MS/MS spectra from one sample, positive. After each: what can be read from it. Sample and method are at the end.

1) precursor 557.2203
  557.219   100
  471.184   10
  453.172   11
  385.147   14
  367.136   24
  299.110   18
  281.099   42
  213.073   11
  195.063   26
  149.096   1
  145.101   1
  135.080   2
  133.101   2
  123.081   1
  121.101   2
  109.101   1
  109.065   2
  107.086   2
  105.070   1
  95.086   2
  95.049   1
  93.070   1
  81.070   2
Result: Likely CC(O)CC(=O)OC(C)CC(=O)OC(C)CC(=O)OC(C)CC(=O)OC(C)CC(=O)OC(C)CC(=O)O (C24H38O13, [M+Na]+). Likely class: Carboxylic acids and derivatives. Retention 8.1 min.
Structure candidates for C24H38O13 [M+Na]+, most likely first: CC(O)CC(=O)OC(C)CC(=O)OC(C)CC(=O)OC(C)CC(=O)OC(C)CC(=O)OC(C)CC(=O)O (78%); other (22%)
Peak assignments: 557.219 precursor; 471.184 C20H32NaO11+ loss of C4H6O2; 453.172 C20H30NaO10+ loss of C4H8O3; 385.147 C16H26NaO9+ loss of C8H12O4; 367.136 C16H24NaO8+ loss of C8H14O5; 299.110 C12H20NaO7+; 281.099 C12H18NaO6+; 213.073 C8H14NaO5+; 195.063 C8H12NaO4+; 135.080 C9H11O+; 107.086 C8H11+; 95.086 C7H11+

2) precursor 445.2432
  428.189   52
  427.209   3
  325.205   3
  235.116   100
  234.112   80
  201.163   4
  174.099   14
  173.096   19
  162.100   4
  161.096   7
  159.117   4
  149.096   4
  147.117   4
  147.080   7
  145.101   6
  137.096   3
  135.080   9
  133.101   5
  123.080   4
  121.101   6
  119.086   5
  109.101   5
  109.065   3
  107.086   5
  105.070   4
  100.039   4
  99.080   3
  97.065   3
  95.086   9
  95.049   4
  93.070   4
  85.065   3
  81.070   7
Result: Ion formula probably C22H37O9+. This ion alone may not settle the call. Much of the strong signal is not assigned to this ion. Retention 8.1 min.

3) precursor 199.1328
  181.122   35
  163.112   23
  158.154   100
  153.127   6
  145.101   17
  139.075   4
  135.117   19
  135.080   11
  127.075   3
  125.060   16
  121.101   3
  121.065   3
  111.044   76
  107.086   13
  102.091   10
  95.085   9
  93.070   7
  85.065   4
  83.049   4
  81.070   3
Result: Ion C11H19O3+, likely [M+H]+ of C11H18O3; structure open. Retention 8.1 min.
Peak assignments: 181.122 C11H17O2+ loss of H2O; 163.112 C11H15O+ loss of 2 H2O; 153.127 C10H17O+ loss of CH2O2; 145.101 C11H13+ loss of 3 H2O; 135.117 C10H15+ loss of CH2O2 + H2O; 135.080 C9H11O+ loss of C2H8O2; 125.060 C7H9O2+ loss of C4H10O; 111.044 C6H7O2+ loss of C5H12O; 107.086 C8H11+ loss of C3H8O3; 95.085 C7H11+ loss of C4H8O3; 93.070 C7H9+ loss of C4H10O3

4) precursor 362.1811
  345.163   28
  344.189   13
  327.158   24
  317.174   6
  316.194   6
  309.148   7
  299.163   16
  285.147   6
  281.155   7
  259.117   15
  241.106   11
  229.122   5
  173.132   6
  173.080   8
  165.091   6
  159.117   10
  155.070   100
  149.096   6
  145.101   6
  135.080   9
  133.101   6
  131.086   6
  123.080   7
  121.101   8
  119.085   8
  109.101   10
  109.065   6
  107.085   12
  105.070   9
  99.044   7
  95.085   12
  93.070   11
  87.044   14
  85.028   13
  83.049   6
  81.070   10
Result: Fragments with one fitting formula: 165.091 C10H13O2+, 159.117 C12H15+, 155.070 C8H11O3+, 149.096 C10H13O+, 145.101 C11H13+, 135.080 C9H11O+, 131.086 C10H11+, 123.080 C8H11O+, 119.085 C9H11+, 109.101 C8H13+, 109.065 C7H9O+, 107.085 C8H11+, 105.070 C8H9+, 99.044 C5H7O2+, 95.085 C7H11+, 93.070 C7H9+, 87.044 C4H7O2+, 85.028 C4H5O2+, 83.049 C5H7O+, 81.070 C6H9+. Formula candidates: C16H28NO8+ (score 0.39, explains 72%). Retention 8.2 min.

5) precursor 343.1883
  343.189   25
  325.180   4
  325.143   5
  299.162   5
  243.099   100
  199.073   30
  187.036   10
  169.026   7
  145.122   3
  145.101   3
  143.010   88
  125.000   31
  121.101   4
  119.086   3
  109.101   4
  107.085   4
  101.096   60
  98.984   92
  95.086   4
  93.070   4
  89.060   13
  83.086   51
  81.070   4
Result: Tentatively bis(2-butoxyethyl) 2-hydroxyethyl phosphate, CCCCOCCOP(=O)(OCCO)OCCOCCCC (C14H31O7P, [M+H]+). Likely class: Organic phosphoric acids and derivatives. Retention 8.2 min.
Structure candidates for C14H31O7P [M+H]+, most likely first: bis(2-butoxyethyl) 2-hydroxyethyl phosphate, CCCCOCCOP(=O)(OCCO)OCCOCCCC (63%); CCCCOCCOCCOP(=O)(O)OCCOCCCC (in silico) (5%); other (32%)
Peak assignments: 343.189 precursor; 299.162 C12H28O6P+ loss of C2H4O; 243.099 C8H20O6P+ loss of C6H12O; 199.073 C6H16O5P+ loss of C8H16O2; 187.036 C4H12O6P+ loss of C10H20O; 169.026 C4H10O5P+ loss of C10H22O2; 143.010 C2H8O5P+; 125.000 C2H6O4P+; 101.096 C6H13O+; 98.984 H4O4P+; 95.086 C7H11+; 89.060 C4H9O2+; 83.086 C6H11+

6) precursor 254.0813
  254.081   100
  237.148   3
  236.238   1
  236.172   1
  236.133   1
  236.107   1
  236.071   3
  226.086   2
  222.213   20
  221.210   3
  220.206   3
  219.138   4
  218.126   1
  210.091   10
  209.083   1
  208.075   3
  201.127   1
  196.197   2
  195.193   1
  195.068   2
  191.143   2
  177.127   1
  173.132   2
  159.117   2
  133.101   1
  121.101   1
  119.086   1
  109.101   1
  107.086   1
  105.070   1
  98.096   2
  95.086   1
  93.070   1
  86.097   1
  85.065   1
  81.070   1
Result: Ion formula probably C15H12NO3+. A better scan would help confirm this. Retention 8.2 min.

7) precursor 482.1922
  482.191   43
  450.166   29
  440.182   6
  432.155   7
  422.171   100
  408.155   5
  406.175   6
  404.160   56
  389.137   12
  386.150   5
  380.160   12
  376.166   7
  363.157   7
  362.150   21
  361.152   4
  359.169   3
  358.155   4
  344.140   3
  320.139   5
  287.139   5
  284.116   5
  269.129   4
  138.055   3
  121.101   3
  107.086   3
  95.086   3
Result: Ion C25H28N3O7+, likely [M+H]+ of C25H27N3O7; structure open. Likely class: Tetrapyrroles and derivatives. Retention 8.2 min.
Peak assignments: 482.191 precursor; 450.166 C24H24N3O6+ loss of CH4O; 440.182 C23H26N3O6+ loss of C2H2O; 432.155 C24H22N3O5+ loss of CH6O2; 422.171 C23H24N3O5+ loss of C2H4O2; 408.155 C22H22N3O5+ loss of C3H6O2; 406.175 C23H24N3O4+ loss of C2H4O3; 404.160 C23H22N3O4+ loss of C2H6O3; 389.137 C24H21O5+ loss of CH7N3O2; 386.150 C23H20N3O3+ loss of C2H8O4; 380.160 C21H22N3O4+ loss of C4H6O3; 376.166 C22H22N3O3+ loss of C3H6O4; 362.150 C21H20N3O3+ loss of C4H8O4; 358.155 C22H20N3O2+ loss of C3H8O5; 320.139 C19H18N3O2+ loss of C6H10O5; 287.139 C16H19N2O3+ loss of C9H9NO4; 269.129 C16H17N2O2+

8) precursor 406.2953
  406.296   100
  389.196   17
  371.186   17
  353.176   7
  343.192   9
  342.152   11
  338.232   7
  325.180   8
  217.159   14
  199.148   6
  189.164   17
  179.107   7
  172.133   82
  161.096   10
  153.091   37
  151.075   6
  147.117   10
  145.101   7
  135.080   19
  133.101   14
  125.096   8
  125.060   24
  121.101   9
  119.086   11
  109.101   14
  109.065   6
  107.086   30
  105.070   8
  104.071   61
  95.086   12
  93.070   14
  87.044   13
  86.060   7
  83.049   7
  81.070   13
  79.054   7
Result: Ion C24H40NO4+, likely [M+H]+ of C24H39NO4; structure open. Likely class: Prenol lipids. Retention 8.2 min.
Peak assignments: 406.296 precursor; 338.232 C19H32NO4+ loss of C5H8; 217.159 C15H21O+ loss of C9H19NO3; 199.148 C15H19+; 189.164 C14H21+; 179.107 C11H15O2+; 172.133 C9H18NO2+; 161.096 C11H13O+; 153.091 C9H13O2+; 151.075 C9H11O2+; 147.117 C11H15+; 145.101 C11H13+; 135.080 C9H11O+; 125.096 C8H13O+; 125.060 C7H9O2+; 119.086 C9H11+; 109.101 C8H13+; 109.065 C7H9O+; 107.086 C8H11+; 105.070 C8H9+; 104.071 C4H10NO2+; 95.086 C7H11+; 93.070 C7H9+; 87.044 C4H7O2+; 86.060 C4H8NO+; 83.049 C5H7O+; 81.070 C6H9+; 79.054 C6H7+

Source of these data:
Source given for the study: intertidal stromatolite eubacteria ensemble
Instrument: Q Exactive
Material: pool water (dissolved organic matter)
Extract: methanol (100%)
Setting: stromatolite barrage pool
Method: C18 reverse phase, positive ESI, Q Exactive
Site: S8
Study: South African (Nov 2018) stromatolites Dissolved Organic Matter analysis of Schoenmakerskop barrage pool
